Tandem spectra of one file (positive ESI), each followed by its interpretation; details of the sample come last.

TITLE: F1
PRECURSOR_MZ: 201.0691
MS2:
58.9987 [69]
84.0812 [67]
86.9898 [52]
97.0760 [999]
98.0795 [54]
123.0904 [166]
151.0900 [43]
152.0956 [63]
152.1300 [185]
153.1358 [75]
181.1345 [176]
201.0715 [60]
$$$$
Formula candidates: C8H13N2O2S+ (score 0.10, explains 39%). By mass alone: 97.0760 C5H9N2+, 84.0812 C5H10N+. Observed at 26 s.

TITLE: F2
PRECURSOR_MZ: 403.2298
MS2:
72.0827 [116]
102.0528 [73]
115.0871 [86] C5H11N2O+
116.0694 [122]
141.1043 [55]
142.0990 [126]
158.0923 [299] C6H12N3O2+
159.1062 [86]
175.1169 [506]
183.1098 [53] C4H15N4O4+
187.1103 [53] C11H13N3+•
207.0152 [51]
211.1063 [156] C8H13N5O2+•
257.1598 [200] C11H21N4O3+
258.1584 [54]
323.1616 [57]
385.2180 [70] C16H29N6O5+ (H2O lost)
403.2299 [999] C16H31N6O6+ (precursor)
$$$$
C16H31N6O6+; most likely C16H30N6O6 as [M+H]+. No structure assigned. Confidence 0.85. Observed at 26 s.
Structure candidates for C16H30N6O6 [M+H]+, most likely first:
- glutamylvalylarginine, CC(C)C(NC(=O)C(N)CCC(=O)O)C(=O)NC(CCCN=C(N)N)C(=O)O, p=27%
- something else, p=73%

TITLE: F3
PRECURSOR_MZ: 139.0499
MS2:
82.0411 [44]
92.0248 [45]
93.0453 [999] C5H5N2+ (CH2O2 lost)
94.0426 [88]
95.0608 [90] C5H7N2+ (CO2 lost)
110.0348 [326]
119.0353 [339]
121.0397 [669] C6H5N2O+ (H2O lost)
122.0428 [52]
137.0455 [627]
139.0498 [172]
$$$$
[M+H]+ of C6H6N2O2, probably Urocanic acid, O=C(O)C=Cc1cnc[nH]1. Confidence 0.83. Observed at 19 s.
Structure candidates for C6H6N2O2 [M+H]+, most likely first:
- Urocanic acid, O=C(O)C=Cc1cnc[nH]1, p=83%
- 2-(1H-pyrimidin-6-ylidene)acetic acid, O=C(O)C=C1C=CN=CN1, p=6%
- something else, p=11%

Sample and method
Source given for the study: food metagenome
Instrument: maXis
Preparation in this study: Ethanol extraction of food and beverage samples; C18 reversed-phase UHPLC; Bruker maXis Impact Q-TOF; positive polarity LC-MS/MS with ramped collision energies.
Material: food and beverage
Extract: ethanol
Method: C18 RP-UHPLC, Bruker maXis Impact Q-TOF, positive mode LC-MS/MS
Dataset: Global Foodomics dataset 3500
Keywords: food
